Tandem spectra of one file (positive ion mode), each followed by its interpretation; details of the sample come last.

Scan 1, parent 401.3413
ions = [(95.0871, 10), (97.0664, 13), (135.1147, 8), (149.0962, 11, "C10H13O+"), (149.1324, 8, "C11H17+"), (157.0996, 8), (175.1114, 15, "C12H15O+"), (177.1265, 31, "C12H17O+"), (253.1936, 12), (257.1923, 11), (341.0956, 11), (365.3224, 38, "C27H41+"), (383.3303, 142, "C27H43O+"), (401.3423, 1000, "C27H45O2+ precursor")]
ID: [M+H]+ of C27H44O2; probably 7-alpha-hydroxy-4-cholesten-3-one, CC(C)CCCC(C)C1CCC2C3C(O)CC4=CC(=O)CCC4(C)C3CCC12C or a near isomer. Class: Steroids and steroid derivatives. Confidence 0.76. Retention 225 s.
Ranked candidates for C27H44O2 [M+H]+: 7-alpha-hydroxy-4-cholesten-3-one, CC(C)CCCC(C)C1CCC2C3C(O)CC4=CC(=O)CCC4(C)C3CCC12C (0.39); CC(C)CCCC(C)C1CCC2C3C(O)CC4=CCC(=O)CC4(C)C3CCC12C (0.12); CC(C)CCCC(C)C1CC(O)C2C3CC=C4CC(=O)CCC4(C)C3CCC12C (0.10); 7-Dehydrocholesterol 5,6-oxide, CC(C)CCCC(C)C1CCC2C3=CC4OC45CC(O)CCC5(C)C3CCC21C (0.06); CC(C)CCCC(C)C1CC(O)C2C3=CC(=O)C4CCCCC4(C)C3CCC12C (0.05); none of these (0.28)

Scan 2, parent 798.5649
ions = [(184.0729, 208, "C5H15NO4P+"), (780.5568, 611, "C44H79NO8P+"), (798.5612, 1000, "C44H81NO9P+ precursor")]
ID: Ion C44H81NO9P+, likely [M+H]+ of C44H80NO9P; structure open. Class: Glycerophospholipids. Confidence 0.89. Retention 271 s.

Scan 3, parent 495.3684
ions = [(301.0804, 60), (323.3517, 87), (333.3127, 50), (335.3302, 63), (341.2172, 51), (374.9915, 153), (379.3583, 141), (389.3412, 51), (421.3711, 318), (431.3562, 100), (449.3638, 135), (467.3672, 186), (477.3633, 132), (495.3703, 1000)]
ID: Tentative composition C29H51O6+. This ion alone may not settle the call. Retention 231 s.

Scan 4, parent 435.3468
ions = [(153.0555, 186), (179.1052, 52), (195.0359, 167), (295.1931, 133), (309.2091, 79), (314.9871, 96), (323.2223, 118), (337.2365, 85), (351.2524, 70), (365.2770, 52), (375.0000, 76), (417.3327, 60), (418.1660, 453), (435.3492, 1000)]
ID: Tentative composition C27H47O4+. A better scan would help confirm this. Retention 273 s.

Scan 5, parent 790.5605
ions = [(124.9994, 8), (184.0732, 415, "C5H15NO4P+"), (550.3554, 6), (605.5505, 45, "C39H73O4+"), (690.4755, 8), (702.4739, 43, "C37H69NO9P+"), (754.5374, 42, "C42H77NO8P+"), (756.5547, 334), (772.5501, 449, "C42H79NO9P+"), (788.0806, 8), (790.5582, 1000, "C42H81NO10P+ precursor")]
ID: Tentative composition C42H81NO10P+. Confidence 0.69. Retention 262 s.

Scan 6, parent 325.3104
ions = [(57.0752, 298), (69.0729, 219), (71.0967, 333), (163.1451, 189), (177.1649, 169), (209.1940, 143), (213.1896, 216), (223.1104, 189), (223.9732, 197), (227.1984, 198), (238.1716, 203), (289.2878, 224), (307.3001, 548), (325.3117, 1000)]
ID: A weak lead: FA 21:1, C21H40O2, [M+H]+. Retention 243 s.

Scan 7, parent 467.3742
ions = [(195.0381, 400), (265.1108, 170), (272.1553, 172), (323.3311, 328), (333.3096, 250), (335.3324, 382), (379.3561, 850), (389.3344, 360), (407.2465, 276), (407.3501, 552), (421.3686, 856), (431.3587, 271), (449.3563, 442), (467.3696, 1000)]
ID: Losses from the precursor: CH2O2 to 421.3686, C5H8O4 to 335.3324. Candidate ion formulas, none certain: C28H51O5+, score 0.63. Top candidate: [M+H]+ of C28H50O5. If C28H51O5+: fragment formulas: 421.3686 C27H49O3+, 407.3501 C26H47O3+, 379.3561 C25H47O2+, 335.3324 C23H43O+, 323.3311 C22H43O+. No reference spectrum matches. Retention 233 s.

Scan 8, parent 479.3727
ions = [(153.0555, 176, "C8H9O3+"), (165.0907, 70, "C10H13O2+"), (177.0904, 52, "C11H13O2+"), (251.1654, 58, "C15H23O3+"), (279.1972, 48, "C17H27O3+"), (293.2094, 70), (307.2250, 74), (321.2459, 46), (335.2610, 60), (391.3202, 71, "C25H43O3+"), (419.3529, 371, "C27H47O3+"), (461.3641, 212, "C29H49O4+"), (462.3711, 61, "C29H50O4+•"), (479.3754, 1000, "C29H51O5+ precursor")]
ID: Ion C29H51O5+, likely [M+H]+ of C29H50O5; structure open. Confidence 0.83. Retention 250 s.

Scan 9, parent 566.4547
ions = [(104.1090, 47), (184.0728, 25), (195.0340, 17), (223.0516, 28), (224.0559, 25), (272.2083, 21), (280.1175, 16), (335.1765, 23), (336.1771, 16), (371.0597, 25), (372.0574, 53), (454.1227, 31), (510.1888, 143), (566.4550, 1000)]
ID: Tentative composition C30H65NO6P+. Retention 280 s.

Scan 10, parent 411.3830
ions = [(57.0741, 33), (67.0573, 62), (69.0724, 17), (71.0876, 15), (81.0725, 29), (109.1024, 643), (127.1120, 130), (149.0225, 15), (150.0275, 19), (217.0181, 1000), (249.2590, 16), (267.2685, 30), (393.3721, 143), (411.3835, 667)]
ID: Tentative composition C26H51O3+. Retention 273 s.

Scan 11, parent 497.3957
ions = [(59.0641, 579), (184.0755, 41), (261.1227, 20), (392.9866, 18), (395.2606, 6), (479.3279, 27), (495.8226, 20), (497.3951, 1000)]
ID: Ion formula C28H53N2O5+; adduct and structure open. This ion alone may not settle the call. Retention 242 s.

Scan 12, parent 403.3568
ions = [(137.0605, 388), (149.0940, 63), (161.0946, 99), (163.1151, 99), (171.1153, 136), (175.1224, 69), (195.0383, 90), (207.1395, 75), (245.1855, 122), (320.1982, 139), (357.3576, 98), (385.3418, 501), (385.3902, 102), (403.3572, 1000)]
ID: Ion formula C27H47O2+; adduct and structure open. A better scan would help confirm this. Retention 243 s.

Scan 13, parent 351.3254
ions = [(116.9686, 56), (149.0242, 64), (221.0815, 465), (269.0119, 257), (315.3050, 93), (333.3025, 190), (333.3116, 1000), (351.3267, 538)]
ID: Tentative composition C23H43O2+. A better scan would help confirm this. Retention 243 s.

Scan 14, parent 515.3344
ions = [(195.0352, 114), (231.0988, 83, "C12H16NaO3+"), (237.0803, 74), (238.0445, 56), (335.0422, 22), (348.9523, 45), (350.9578, 90), (411.1657, 98), (453.3346, 424, "C28H46NaO3+"), (455.2186, 155), (471.3448, 609, "C28H48NaO4+"), (471.3877, 52), (497.3675, 54), (515.3351, 1000, "C29H48NaO6+ precursor")]
ID: Tentative composition C29H48NaO6+. A better scan would help confirm this. Confidence 0.75. Retention 213 s.

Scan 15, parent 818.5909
ions = [(184.0738, 161, "C5H15NO4P+"), (524.3829, 6), (633.5793, 5), (759.4610, 5), (782.5751, 8), (800.5804, 219, "C44H83NO9P+"), (815.9981, 12), (818.5921, 1000, "C44H85NO10P+ precursor")]
ID: Ion C44H85NO10P+, likely [M+H]+ of C44H84NO10P; structure open. Class: Glycerophospholipids. A better scan would help confirm this. Confidence 0.74. Retention 252 s.

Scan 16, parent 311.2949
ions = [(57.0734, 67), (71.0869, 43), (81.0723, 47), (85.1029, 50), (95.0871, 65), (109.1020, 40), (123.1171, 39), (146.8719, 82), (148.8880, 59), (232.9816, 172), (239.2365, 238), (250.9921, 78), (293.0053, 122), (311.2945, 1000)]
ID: Ion formula C20H39O2+; adduct and structure open. A better scan would help confirm this. Retention 236 s.

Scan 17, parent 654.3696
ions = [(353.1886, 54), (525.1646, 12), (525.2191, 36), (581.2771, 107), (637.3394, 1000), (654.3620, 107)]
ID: No formula scored well. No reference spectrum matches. Retention 206 s.

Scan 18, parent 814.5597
ions = [(184.0727, 181, "C5H15NO4P+"), (796.5494, 229, "C44H79NO9P+"), (811.9797, 9), (814.5609, 1000, "C44H81NO10P+ precursor")]
ID: Likely the lipid PC 36:4;O2 (C44H80NO10P, [M+H]+). Confidence 0.73. Retention 229 s.

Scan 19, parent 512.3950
ions = [(155.0690, 72), (363.3255, 110, "C24H43O2+"), (379.3560, 292, "C25H47O2+"), (389.3445, 119), (403.3524, 77), (407.3521, 135, "C26H47O3+"), (417.3361, 118, "C27H45O3+"), (421.3694, 604, "C27H49O3+"), (435.3524, 77), (449.3678, 251), (467.3740, 367, "C28H51O5+"), (477.3579, 431, "C29H49O5+"), (495.3663, 336, "C29H51O6+"), (512.3924, 1000, "C29H54NO6+ precursor")]
ID: Ion C29H54NO6+, likely [M+NH4]+ of C29H50O6; structure open. Confidence 0.85. Retention 233 s.

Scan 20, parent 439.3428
ions = [(127.0747, 115, "C7H11O2+"), (135.1187, 84), (175.1465, 118), (275.2732, 102, "C20H35+"), (315.3029, 307), (333.3160, 712, "C23H41O+"), (335.3278, 96), (351.3265, 740, "C23H43O2+"), (361.3134, 315), (377.3503, 160), (379.3247, 123), (395.3542, 182, "C25H47O3+"), (421.3285, 125), (439.3429, 1000, "C26H47O5+ precursor")]
ID: Tentative composition C26H47O5+. A better scan would help confirm this. Confidence 0.67. Retention 238 s.

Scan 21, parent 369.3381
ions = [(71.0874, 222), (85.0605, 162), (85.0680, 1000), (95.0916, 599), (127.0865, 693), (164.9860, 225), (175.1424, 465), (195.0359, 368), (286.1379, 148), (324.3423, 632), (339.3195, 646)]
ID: Tentative composition C23H45O3+. A better scan would help confirm this. Retention 243 s.

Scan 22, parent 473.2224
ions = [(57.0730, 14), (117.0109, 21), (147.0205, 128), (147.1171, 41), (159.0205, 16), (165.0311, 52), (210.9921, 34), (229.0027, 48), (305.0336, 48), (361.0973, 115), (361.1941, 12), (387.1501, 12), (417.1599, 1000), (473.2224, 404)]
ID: Losses from the precursor: C4H8 to 417.1599. Candidate ion formulas, none certain: C23H39O6P2+, score 0.34. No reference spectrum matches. Retention 276 s.

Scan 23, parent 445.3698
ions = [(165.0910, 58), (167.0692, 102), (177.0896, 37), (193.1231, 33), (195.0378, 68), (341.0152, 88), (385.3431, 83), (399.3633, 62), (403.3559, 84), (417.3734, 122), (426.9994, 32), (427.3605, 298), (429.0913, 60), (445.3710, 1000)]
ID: Ion formula C29H49O3+; adduct and structure open. A better scan would help confirm this. Retention 241 s.

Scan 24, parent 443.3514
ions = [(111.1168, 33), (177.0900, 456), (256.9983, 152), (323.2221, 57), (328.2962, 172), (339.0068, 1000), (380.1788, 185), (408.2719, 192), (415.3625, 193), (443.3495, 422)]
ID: Ion formula C29H47O3+; adduct and structure open. A better scan would help confirm this. Retention 268 s.

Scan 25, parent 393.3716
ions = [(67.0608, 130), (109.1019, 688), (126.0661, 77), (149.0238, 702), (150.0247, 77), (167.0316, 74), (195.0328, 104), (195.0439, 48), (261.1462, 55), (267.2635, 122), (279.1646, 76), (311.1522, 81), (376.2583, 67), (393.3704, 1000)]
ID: Tentative composition C26H49O2+. A better scan would help confirm this. Retention 275 s.

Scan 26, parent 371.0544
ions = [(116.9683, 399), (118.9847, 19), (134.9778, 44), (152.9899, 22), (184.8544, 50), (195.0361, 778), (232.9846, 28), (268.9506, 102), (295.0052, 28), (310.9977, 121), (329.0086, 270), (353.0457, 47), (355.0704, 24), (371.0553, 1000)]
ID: Reads as metal adduct ion. Confidence 0.78. Retention 208 s.

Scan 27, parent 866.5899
ions = [(184.0728, 134, "C5H15NO4P+"), (683.5302, 6), (768.5151, 7), (807.5099, 9), (830.5790, 6), (848.5815, 181, "C48H83NO9P+"), (863.8253, 9), (866.5896, 1000, "C48H85NO10P+ precursor")]
ID: Likely the lipid PC 40:6;O2 (C48H84NO10P, [M+H]+). Confidence 0.82. Retention 265 s.

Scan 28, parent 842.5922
ions = [(184.0730, 169, "C5H15NO4P+"), (824.5824, 241, "C46H83NO9P+"), (839.9196, 8), (842.5928, 1000, "C46H85NO10P+ precursor")]
ID: A weak lead: PC O-38:5;O3, C46H84NO10P, [M+H]+. Confidence 0.59. Retention 272 s.

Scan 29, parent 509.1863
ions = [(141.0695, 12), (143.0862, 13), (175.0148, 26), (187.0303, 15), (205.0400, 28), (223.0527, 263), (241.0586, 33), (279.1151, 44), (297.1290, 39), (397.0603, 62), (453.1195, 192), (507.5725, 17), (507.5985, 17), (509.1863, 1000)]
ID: Reads as metal adduct ion. Confidence 0.66. Retention 283 s.

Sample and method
Species named by the depositors: Homo sapiens/Rattus norvegicus
Method: QTOF positive mode
Project: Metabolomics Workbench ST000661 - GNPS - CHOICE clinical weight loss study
